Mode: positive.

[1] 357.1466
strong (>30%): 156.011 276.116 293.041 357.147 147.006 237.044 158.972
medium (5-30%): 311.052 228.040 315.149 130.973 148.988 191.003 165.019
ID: Reads as iron adduct ion (FeC15H29N2O4+). Eluted at 4.0 min.

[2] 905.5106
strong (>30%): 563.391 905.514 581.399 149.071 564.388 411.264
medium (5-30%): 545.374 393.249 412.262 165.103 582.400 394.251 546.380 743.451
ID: Precursor loses C6H10O5 to 743.451, C12H20O10 to 581.399. Formula: undetermined. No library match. Eluted at 4.6 min.

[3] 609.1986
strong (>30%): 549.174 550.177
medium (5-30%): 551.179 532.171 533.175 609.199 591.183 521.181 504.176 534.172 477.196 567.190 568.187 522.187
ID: Tentative composition C30H34NaO12+. Eluted at 6.0 min.
Annotated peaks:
- 533.175 = C28H30NaO9+ (C2H4O3 lost)
- 567.190 = C30H31O11+ (H3NaO lost)
- 591.183 = C30H32NaO11+ (H2O lost)
- 609.199 = C30H34NaO12+ precursor

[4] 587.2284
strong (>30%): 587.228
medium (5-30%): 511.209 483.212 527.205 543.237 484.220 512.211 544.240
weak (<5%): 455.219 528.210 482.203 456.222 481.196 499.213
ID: Precursor loses C2H4O2 to 527.205. Formula: undetermined. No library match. Eluted at 6.0 min.

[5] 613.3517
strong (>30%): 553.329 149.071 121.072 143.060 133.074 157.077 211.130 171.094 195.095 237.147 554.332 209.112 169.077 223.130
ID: Precursor loses C2H4O2 to 553.329. By mass alone: 143.060 C9H7N2+. Formula: undetermined. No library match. Eluted at 6.3 min.

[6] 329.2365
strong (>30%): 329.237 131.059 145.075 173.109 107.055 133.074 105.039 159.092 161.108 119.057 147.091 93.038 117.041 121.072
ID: Formula: undetermined. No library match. Eluted at 6.6 min.

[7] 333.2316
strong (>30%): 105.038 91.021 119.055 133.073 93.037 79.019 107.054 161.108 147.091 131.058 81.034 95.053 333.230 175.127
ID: By mass alone: 81.034 C5H5O+. Formula: undetermined. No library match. Eluted at 7.2 min.

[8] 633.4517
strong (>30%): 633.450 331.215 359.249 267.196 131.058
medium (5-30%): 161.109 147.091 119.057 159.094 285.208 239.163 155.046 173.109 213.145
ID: Formula: undetermined. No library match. Eluted at 7.4 min.

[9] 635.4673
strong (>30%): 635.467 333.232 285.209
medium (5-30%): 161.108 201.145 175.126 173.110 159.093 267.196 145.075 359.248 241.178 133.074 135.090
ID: Formula: undetermined. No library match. Eluted at 8.1 min.

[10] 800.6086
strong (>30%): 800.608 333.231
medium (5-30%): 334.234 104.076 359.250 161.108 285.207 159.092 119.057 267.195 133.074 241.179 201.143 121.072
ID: Formula: undetermined. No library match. Eluted at 8.1 min.

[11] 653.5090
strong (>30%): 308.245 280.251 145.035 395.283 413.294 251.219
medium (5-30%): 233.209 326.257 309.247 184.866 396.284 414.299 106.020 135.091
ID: Tentative composition C37H69N2O7+. This ion alone may not settle the call. Eluted at 8.9 min.

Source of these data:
Source given for the study: Rivulariaceae
Instrument: maXis
Sample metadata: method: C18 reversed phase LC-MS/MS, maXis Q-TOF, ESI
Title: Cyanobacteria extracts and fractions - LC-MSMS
